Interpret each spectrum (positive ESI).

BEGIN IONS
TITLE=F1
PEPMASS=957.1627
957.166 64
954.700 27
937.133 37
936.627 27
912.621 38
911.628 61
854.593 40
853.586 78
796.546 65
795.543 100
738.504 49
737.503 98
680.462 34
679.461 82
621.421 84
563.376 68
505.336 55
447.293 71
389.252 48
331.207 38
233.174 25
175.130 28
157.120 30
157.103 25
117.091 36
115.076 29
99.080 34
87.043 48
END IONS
Fragments with one fitting formula: 117.091 C6H13O2+, 115.076 C6H11O2+. No confident formula. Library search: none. Elutes at 9.8 min.

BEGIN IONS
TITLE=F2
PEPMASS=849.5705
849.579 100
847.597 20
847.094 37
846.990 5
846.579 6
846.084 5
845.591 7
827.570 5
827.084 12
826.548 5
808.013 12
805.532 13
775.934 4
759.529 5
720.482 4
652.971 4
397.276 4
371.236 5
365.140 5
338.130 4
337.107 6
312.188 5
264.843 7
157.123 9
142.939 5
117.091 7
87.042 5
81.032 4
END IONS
Fragments with one fitting formula: 157.123 C9H17O2+, 117.091 C6H13O2+. No confident formula. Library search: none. Elutes at 9.8 min.

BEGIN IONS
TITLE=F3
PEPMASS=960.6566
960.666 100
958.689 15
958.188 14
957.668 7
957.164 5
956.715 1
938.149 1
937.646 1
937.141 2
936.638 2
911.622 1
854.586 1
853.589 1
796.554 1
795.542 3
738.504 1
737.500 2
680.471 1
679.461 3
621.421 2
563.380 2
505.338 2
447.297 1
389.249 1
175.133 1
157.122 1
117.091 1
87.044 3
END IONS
Fragments with one fitting formula: 157.122 C9H17O2+, 117.091 C6H13O2+, 87.044 C4H7O2+. No confident formula. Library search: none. Elutes at 9.8 min.

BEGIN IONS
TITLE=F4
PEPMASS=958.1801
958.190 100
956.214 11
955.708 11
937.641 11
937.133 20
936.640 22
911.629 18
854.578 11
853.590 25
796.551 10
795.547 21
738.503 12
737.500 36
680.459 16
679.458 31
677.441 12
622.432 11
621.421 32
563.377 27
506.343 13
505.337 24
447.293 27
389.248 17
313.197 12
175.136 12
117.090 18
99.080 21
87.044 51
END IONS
Fragments with one fitting formula: 99.080 C6H11O+, 87.044 C4H7O2+. No confident formula. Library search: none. Elutes at 9.8 min.

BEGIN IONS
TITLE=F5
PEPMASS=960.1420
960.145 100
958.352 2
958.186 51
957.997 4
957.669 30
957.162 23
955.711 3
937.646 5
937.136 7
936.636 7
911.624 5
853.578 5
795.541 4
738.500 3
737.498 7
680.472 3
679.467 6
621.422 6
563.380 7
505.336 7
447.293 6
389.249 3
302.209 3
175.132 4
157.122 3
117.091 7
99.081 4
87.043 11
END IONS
Fragments with one fitting formula: 157.122 C9H17O2+, 117.091 C6H13O2+. No confident formula. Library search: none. Elutes at 9.9 min.

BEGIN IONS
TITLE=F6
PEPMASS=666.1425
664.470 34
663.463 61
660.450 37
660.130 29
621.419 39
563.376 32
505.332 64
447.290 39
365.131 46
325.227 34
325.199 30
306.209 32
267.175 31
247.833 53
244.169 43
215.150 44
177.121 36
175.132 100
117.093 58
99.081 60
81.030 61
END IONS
Reads as inorganic or metal-containing ion. This scan alone may not settle the call. (p = 0.78). Elutes at 9.9 min.

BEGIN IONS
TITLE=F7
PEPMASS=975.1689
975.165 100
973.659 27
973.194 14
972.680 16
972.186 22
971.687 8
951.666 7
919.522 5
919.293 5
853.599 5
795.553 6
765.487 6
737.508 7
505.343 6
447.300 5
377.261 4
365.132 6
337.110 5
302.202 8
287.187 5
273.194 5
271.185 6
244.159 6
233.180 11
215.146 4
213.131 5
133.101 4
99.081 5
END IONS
Fragments with one fitting formula: 133.101 C10H13+, 99.081 C6H11O+. No confident formula. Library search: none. Elutes at 9.9 min.

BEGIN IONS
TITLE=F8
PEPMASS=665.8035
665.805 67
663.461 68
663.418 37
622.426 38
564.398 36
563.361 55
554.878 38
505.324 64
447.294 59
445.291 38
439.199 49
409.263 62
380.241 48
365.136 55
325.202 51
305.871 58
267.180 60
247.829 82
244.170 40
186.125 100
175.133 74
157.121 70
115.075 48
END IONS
Reads as inorganic or metal-containing ion. This scan alone may not settle the call. (p = 0.77). Elutes at 9.9 min.

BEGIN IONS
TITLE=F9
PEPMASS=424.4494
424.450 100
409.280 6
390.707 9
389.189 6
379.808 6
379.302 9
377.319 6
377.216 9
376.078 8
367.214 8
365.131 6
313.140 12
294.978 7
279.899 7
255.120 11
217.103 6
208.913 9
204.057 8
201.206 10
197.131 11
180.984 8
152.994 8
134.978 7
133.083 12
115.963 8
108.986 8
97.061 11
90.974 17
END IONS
Tentative composition C28H58NO+. This scan alone may not settle the call. Elutes at 9.9 min.

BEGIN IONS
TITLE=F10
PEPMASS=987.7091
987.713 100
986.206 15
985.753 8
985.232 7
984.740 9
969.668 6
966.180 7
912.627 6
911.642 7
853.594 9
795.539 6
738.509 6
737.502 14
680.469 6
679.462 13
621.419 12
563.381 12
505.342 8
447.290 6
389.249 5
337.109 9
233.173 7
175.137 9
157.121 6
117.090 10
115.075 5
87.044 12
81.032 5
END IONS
Fragments with one fitting formula: 115.075 C6H11O2+, 87.044 C4H7O2+. No confident formula. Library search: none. Elutes at 10.0 min.

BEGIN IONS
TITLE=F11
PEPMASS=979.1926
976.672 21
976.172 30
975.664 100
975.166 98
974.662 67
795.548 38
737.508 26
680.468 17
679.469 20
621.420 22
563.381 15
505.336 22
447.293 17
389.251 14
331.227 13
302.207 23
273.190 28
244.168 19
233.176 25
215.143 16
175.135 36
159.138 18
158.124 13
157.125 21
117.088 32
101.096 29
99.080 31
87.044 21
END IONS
Fragments with one fitting formula: 159.138 C9H19O2+, 101.096 C6H13O+, 99.080 C6H11O+, 87.044 C4H7O2+. No confident formula. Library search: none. Elutes at 10.0 min.

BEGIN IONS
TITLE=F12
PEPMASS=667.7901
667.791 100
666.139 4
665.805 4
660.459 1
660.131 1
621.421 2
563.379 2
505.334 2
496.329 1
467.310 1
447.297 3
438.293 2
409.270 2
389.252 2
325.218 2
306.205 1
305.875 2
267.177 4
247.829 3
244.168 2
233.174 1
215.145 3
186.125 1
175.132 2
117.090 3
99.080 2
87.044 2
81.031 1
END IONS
Reads as inorganic or metal-containing ion. This scan alone may not settle the call. (p = 0.78). Elutes at 10.0 min.

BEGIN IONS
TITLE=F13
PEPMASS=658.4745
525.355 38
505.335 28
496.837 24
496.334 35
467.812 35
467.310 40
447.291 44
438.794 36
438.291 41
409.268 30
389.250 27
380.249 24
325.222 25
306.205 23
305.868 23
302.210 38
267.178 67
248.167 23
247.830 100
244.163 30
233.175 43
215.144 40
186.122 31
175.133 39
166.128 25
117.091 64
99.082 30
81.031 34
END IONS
Fragments with one fitting formula: 117.091 C6H13O2+. No confident formula. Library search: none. Elutes at 10.0 min.

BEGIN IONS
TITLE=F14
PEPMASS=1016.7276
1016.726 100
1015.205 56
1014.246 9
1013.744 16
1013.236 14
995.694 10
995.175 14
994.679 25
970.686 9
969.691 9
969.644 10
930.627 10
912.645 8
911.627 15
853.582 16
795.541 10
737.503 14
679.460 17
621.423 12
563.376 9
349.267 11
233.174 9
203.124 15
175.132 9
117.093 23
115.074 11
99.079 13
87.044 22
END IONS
Neutral losses: C2H6O to 970.686. Fragments with one fitting formula: 87.044 C4H7O2+. No confident formula. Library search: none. Elutes at 10.2 min.

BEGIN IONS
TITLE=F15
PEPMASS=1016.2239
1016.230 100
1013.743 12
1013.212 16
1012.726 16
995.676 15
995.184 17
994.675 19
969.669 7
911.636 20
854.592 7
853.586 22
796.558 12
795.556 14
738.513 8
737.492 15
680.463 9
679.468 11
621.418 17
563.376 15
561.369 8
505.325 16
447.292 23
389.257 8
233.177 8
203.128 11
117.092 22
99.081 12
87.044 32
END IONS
Fragments with one fitting formula: 99.081 C6H11O+, 87.044 C4H7O2+. No confident formula. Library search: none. Elutes at 10.2 min.

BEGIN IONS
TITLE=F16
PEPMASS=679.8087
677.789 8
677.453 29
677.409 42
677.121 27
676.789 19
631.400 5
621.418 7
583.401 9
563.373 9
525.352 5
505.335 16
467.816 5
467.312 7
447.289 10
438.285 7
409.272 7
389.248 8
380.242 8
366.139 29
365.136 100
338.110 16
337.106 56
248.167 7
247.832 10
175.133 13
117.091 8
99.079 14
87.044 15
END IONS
Fragments with one fitting formula: 117.091 C6H13O2+, 87.044 C4H7O2+. No confident formula. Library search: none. Elutes at 10.2 min.

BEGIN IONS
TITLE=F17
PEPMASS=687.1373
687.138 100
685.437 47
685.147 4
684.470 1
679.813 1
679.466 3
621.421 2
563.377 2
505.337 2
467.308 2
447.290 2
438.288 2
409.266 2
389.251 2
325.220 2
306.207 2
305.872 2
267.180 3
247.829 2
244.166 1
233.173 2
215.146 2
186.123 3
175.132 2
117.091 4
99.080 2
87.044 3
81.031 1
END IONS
Fragments with one fitting formula: 117.091 C6H13O2+, 87.044 C4H7O2+. No confident formula. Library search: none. Elutes at 10.2 min.

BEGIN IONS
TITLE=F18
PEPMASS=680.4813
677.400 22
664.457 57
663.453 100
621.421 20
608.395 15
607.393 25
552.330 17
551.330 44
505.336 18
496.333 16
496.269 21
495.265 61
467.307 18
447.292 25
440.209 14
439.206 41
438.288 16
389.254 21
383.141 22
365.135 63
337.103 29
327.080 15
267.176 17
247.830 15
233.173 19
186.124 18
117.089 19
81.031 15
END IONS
Tentative composition C42H67NO4P+. This scan alone may not settle the call. Elutes at 10.3 min.

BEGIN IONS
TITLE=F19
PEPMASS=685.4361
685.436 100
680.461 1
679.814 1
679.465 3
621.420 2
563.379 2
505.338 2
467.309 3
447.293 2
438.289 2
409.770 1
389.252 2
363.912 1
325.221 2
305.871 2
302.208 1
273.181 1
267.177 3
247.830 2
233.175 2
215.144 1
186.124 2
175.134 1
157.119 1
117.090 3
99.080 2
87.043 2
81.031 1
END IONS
Tentative composition C42H63NaO4P+. This ion alone may not settle the call. Elutes at 10.3 min.

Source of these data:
Species: Homo sapiens
Instrument: maXis
This injection: material: feces
Project: Danone fermentation study
MassIVE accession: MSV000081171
